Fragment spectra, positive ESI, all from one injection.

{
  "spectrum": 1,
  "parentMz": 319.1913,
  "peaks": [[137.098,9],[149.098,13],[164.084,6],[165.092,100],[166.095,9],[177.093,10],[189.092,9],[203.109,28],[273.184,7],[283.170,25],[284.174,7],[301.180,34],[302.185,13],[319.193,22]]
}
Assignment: Likely formula C19H26O4 ([M+H]+, ion C19H27O4+). Elutes at 228 s.
Candidates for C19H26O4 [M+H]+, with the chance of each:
- Cc1c(C)c2c(c(C)c1O)C=CC(C)(CCCC(C)C(=O)O)O2 (in silico) (12%)
- none of these (88%)
Peak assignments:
- m/z 165.092 C10H13O2+
- m/z 189.092 C12H13O2+
- m/z 283.170 C19H23O2+ loss of 2 H2O
- m/z 301.180 C19H25O3+ loss of H2O
- m/z 319.193 C19H27O4+ (precursor)

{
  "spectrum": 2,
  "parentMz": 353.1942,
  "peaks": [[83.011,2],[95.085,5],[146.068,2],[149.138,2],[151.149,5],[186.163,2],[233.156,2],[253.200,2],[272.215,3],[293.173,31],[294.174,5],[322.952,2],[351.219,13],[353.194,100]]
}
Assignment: Tentative composition C17H30NaO6+. Elutes at 229 s.
Peak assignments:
- m/z 83.011 C2H4NaO2+
- m/z 95.085 C7H11+
- m/z 151.149 C11H19+
- m/z 293.173 C15H26NaO4+ loss of C2H4O2
- m/z 353.194 C17H30NaO6+ (precursor)

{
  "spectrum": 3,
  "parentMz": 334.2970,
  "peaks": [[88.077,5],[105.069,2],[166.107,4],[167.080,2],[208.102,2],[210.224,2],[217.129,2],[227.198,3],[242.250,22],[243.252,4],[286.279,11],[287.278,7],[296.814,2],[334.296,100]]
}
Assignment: Tentative composition C18H40NO4+. A better scan would help confirm this. Elutes at 229 s.
Peak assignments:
- m/z 88.077 C4H10NO+
- m/z 105.069 C8H9+
- m/z 166.107 C6H16NO4+
- m/z 242.250 C15H32NO+ loss of C3H8O3
- m/z 334.296 C18H40NO4+ (precursor)

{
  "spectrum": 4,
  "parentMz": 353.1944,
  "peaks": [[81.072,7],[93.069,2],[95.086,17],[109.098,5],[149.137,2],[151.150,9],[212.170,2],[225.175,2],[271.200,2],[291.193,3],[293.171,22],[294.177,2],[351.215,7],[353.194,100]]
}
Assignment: Tentative composition C17H30NaO6+. A better scan would help confirm this. Elutes at 230 s.

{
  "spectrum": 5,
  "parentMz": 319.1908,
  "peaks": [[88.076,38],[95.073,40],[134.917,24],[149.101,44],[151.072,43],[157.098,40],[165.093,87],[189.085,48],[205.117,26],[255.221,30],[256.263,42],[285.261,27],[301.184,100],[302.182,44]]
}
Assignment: Tentative composition C19H27O4+. Elutes at 230 s.

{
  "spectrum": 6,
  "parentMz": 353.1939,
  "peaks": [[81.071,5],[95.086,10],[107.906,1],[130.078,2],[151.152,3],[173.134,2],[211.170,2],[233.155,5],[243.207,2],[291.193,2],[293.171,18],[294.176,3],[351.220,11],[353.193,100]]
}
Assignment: Tentative composition C17H30NaO6+. A better scan would help confirm this. Elutes at 231 s.

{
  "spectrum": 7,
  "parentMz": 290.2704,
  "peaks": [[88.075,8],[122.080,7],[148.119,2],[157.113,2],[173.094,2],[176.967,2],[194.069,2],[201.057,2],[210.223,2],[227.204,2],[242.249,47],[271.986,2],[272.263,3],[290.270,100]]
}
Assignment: The ion is C16H36NO3+. A better scan would help confirm this. Elutes at 231 s.
Candidates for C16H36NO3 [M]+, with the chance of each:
- dodecyl-hydroxy-bis(2-hydroxyethyl)azanium, CCCCCCCCCCCC[N+](O)(CCO)CCO (30%)
- none of these (70%)
Peak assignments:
- m/z 88.075 C4H10NO+
- m/z 242.249 C15H32NO+ loss of CH4O2
- m/z 290.270 C16H36NO3+ (precursor)

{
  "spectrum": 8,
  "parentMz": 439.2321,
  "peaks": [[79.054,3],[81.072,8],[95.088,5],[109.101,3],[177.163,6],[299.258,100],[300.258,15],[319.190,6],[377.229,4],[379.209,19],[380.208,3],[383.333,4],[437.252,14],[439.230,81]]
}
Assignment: Tentative composition C21H36NaO8+. A better scan would help confirm this. Elutes at 231 s.
Peak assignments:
- m/z 177.163 C13H21+
- m/z 299.258 C18H35O3+
- m/z 319.190 C17H28NaO4+
- m/z 379.209 C19H32NaO6+ loss of C2H4O2
- m/z 439.230 C21H36NaO8+ (precursor)

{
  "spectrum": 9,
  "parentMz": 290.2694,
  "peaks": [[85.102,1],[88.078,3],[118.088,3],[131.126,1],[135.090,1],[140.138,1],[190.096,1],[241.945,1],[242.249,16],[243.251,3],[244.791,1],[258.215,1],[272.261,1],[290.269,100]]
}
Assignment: The ion is C16H36NO3+. A better scan would help confirm this. Elutes at 232 s.
Candidates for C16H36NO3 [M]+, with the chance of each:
- dodecyl-hydroxy-bis(2-hydroxyethyl)azanium, CCCCCCCCCCCC[N+](O)(CCO)CCO (30%)
- none of these (70%)
Peak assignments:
- m/z 85.102 C6H13+
- m/z 242.249 C15H32NO+ loss of CH4O2
- m/z 290.269 C16H36NO3+ (precursor)

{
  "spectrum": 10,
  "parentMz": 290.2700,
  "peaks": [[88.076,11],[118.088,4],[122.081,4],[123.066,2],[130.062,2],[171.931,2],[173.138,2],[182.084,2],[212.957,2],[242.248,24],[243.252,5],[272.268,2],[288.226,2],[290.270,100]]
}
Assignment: The ion is C16H36NO3+. A better scan would help confirm this. Elutes at 234 s.
Candidates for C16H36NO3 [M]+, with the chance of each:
- dodecyl-hydroxy-bis(2-hydroxyethyl)azanium, CCCCCCCCCCCC[N+](O)(CCO)CCO (30%)
- none of these (70%)
Peak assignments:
- m/z 88.076 C4H10NO+
- m/z 122.081 C4H12NO3+
- m/z 242.248 C15H32NO+ loss of CH4O2
- m/z 290.270 C16H36NO3+ (precursor)

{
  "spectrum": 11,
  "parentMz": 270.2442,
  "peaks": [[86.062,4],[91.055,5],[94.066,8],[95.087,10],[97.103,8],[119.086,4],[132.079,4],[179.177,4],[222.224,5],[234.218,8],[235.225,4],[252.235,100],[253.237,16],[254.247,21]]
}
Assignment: The ion is C16H32NO2+. A better scan would help confirm this. Elutes at 234 s.

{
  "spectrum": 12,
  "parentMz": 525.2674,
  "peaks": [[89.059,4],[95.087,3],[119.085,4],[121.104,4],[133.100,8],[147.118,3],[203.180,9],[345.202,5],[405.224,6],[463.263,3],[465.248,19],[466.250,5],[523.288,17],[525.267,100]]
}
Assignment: Tentative composition C25H42NaO10+. A better scan would help confirm this. Elutes at 235 s.

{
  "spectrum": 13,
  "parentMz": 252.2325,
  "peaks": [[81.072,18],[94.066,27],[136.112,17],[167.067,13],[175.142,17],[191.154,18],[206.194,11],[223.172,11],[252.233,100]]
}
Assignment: Tentative composition C16H30NO+. Elutes at 236 s.

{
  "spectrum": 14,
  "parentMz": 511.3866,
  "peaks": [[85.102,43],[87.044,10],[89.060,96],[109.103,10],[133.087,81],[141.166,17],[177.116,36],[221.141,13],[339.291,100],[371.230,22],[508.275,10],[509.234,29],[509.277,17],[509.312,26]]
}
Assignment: Likely formula C26H54O9 ([M+H]+, ion C26H55O9+). A better scan would help confirm this. Elutes at 236 s.
Candidates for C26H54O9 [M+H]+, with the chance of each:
- CCCCCCCCCCOCCOCCOCCOCCOCCOCCOCCOCCO (44%)
- none of these (56%)
Peak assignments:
- m/z 85.102 C6H13+
- m/z 87.044 C4H7O2+
- m/z 89.060 C4H9O2+
- m/z 133.087 C6H13O3+
- m/z 371.230 C16H35O9+

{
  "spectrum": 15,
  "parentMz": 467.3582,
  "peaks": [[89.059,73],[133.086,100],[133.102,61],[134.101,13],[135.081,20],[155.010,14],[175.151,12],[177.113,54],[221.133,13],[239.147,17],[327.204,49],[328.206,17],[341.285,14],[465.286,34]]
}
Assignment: Tentative composition C24H51O8+. Elutes at 237 s.
Candidates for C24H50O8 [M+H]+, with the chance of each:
- CCCCCCCCCCOCCOCCOCCOCCOCCOCCOCCO (22%)
- OCCOCCOCCOCCCCCCCCCCCCOCCOCCOCCO (3%)
- none of these (75%)
Peak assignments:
- m/z 89.059 C4H9O2+
- m/z 133.086 C6H13O3+
- m/z 133.102 C10H13+
- m/z 135.081 C9H11O+
- m/z 177.113 C8H17O4+

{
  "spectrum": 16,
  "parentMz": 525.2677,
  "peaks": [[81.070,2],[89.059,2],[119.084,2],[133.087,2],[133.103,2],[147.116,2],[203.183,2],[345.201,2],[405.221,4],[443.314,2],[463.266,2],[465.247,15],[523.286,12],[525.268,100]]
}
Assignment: Tentative composition C25H42NaO10+. A better scan would help confirm this. Elutes at 238 s.
Peak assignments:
- m/z 81.070 C6H9+
- m/z 89.059 C4H9O2+
- m/z 133.087 C6H13O3+
- m/z 463.266 C24H40NaO7+ loss of CH2O3
- m/z 465.247 C23H38NaO8+ loss of C2H4O2
- m/z 525.268 C25H42NaO10+ (precursor)

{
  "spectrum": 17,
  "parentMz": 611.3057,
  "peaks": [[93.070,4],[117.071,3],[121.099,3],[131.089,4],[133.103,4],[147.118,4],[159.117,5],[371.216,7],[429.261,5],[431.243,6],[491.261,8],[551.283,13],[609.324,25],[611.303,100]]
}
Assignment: Losses from the precursor: C6H12O6 to 431.243. By mass alone: 159.117 C12H15+, 117.071 C9H9+, 93.070 C7H9+. Elutes at 239 s.

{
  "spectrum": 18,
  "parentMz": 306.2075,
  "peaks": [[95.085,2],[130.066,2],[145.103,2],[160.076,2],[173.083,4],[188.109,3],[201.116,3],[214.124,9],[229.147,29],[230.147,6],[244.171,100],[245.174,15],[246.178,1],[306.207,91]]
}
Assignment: Likely formula C18H27NO3 ([M+H]+, ion C18H28NO3+). Elutes at 241 s.
Peak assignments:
- m/z 229.147 C15H19NO+•
- m/z 244.171 C16H22NO+ loss of C2H6O2
- m/z 306.207 C18H28NO3+ (precursor)

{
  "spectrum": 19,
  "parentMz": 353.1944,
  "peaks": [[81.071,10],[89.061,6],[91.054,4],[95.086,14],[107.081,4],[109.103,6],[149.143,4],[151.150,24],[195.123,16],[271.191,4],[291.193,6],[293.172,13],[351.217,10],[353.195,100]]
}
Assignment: Tentative composition C17H30NaO6+. Elutes at 242 s.

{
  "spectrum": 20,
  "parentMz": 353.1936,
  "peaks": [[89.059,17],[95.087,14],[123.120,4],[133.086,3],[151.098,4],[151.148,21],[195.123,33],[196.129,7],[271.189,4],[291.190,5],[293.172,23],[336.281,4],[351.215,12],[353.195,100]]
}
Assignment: Tentative composition C17H30NaO6+. A better scan would help confirm this. Elutes at 243 s.
Peak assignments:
- m/z 89.059 C4H9O2+
- m/z 95.087 C7H11+
- m/z 133.086 C6H13O3+
- m/z 151.098 C6H15O4+
- m/z 151.148 C11H19+
- m/z 195.123 C8H19O5+
- m/z 271.189 C13H28NaO4+ loss of C4H2O2
- m/z 293.172 C15H26NaO4+ loss of C2H4O2
- m/z 353.195 C17H30NaO6+ (precursor)

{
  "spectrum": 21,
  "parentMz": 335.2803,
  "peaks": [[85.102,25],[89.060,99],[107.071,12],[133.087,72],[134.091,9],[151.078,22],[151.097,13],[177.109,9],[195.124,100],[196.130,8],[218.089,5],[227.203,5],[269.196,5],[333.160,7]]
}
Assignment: Likely formula C18H38O5 ([M+H]+, ion C18H39O5+). A better scan would help confirm this. Elutes at 244 s.
Candidates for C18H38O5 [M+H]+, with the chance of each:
- 2-[2-[2-(2-decoxyethoxy)ethoxy]ethoxy]ethanol, CCCCCCCCCCOCCOCCOCCOCCO (27%)
- 2-[2-[2-[2-(3-methylnonoxy)ethoxy]ethoxy]ethoxy]ethanol, CCCCCCC(C)CCOCCOCCOCCOCCO (5%)
- 2-[2-[2-[2-(2-methylnonoxy)ethoxy]ethoxy]ethoxy]ethanol, CCCCCCCC(C)COCCOCCOCCOCCO (5%)
- 2-[2-[2-[2-(6-methylnonoxy)ethoxy]ethoxy]ethoxy]ethanol, CCCC(C)CCCCCOCCOCCOCCOCCO (3%)
- 2-[2-[2-[2-(4-methylnonoxy)ethoxy]ethoxy]ethoxy]ethanol, CCCCCC(C)CCCOCCOCCOCCOCCO (3%)
- none of these (57%)
Peak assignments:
- m/z 107.071 C4H11O3+
- m/z 151.097 C6H15O4+
- m/z 195.124 C8H19O5+

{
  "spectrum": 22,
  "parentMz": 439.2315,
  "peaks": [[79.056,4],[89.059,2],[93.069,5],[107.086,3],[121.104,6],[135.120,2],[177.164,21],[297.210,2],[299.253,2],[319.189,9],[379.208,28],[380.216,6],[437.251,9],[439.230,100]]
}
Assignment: Tentative composition C21H36NaO8+. A better scan would help confirm this. Elutes at 245 s.

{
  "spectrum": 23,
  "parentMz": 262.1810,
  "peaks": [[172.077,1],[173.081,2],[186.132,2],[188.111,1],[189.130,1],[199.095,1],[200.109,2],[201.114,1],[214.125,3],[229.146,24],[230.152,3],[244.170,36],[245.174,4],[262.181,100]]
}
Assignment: Likely formula C16H23NO2 ([M+H]+, ion C16H24NO2+). A better scan would help confirm this. Elutes at 246 s.
Peak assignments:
- m/z 229.146 C15H19NO+•
- m/z 244.170 C16H22NO+ loss of H2O
- m/z 262.181 C16H24NO2+ (precursor)

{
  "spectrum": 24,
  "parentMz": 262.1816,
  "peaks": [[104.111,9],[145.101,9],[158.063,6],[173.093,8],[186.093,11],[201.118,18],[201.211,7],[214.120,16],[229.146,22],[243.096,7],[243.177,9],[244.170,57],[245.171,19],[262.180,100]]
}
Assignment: The ion is C16H24NO2+. A better scan would help confirm this. Elutes at 248 s.

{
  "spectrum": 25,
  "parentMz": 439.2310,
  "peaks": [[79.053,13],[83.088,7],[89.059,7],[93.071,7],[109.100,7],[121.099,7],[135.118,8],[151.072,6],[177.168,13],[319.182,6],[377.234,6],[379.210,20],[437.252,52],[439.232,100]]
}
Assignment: Tentative composition C21H36NaO8+. Elutes at 248 s.

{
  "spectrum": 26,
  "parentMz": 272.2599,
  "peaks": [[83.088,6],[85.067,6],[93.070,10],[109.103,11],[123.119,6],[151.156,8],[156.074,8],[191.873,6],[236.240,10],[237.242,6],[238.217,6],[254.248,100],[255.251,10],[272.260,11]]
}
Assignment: Likely formula C16H33NO2 ([M+H]+, ion C16H34NO2+). A better scan would help confirm this. Elutes at 250 s.
Peak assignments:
- m/z 93.070 C7H9+
- m/z 238.217 C15H28NO+ loss of CH6O
- m/z 254.248 C16H32NO+ loss of H2O
- m/z 272.260 C16H34NO2+ (precursor)

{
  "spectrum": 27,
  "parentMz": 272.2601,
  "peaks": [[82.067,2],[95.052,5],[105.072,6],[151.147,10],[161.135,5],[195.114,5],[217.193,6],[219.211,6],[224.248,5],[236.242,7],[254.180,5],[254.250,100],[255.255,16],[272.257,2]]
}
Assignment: Tentative composition C16H34NO2+. A better scan would help confirm this. Elutes at 251 s.

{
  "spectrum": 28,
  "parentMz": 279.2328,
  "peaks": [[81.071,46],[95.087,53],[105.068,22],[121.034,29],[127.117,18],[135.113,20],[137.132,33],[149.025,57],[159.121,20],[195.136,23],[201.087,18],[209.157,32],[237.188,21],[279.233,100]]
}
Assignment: The ion is C18H31O2+. A better scan would help confirm this. Some main peaks are unassigned, so the spectrum may be mixed. Elutes at 254 s.

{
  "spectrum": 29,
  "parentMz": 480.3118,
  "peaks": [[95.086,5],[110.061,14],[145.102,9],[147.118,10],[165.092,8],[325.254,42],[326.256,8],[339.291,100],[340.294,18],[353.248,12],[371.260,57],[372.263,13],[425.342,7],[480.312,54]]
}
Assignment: Tentative composition C30H42NO4+. Elutes at 256 s.
Peak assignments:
- m/z 95.086 C7H11+
- m/z 110.061 C6H8NO+
- m/z 145.102 C11H13+
- m/z 147.118 C11H15+
- m/z 165.092 C10H13O2+
- m/z 325.254 C23H33O+
- m/z 353.248 C24H33O2+
- m/z 371.260 C24H35O3+
- m/z 480.312 C30H42NO4+ (precursor)

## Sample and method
Sample origin: Homo sapiens
Instrument: maXis
Preparation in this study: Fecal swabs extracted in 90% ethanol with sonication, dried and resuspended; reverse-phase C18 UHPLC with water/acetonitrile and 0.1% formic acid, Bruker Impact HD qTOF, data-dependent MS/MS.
Material: feces (swab extract)
Extract: 90% ethanol
Title: AMG 500 09202016
Repository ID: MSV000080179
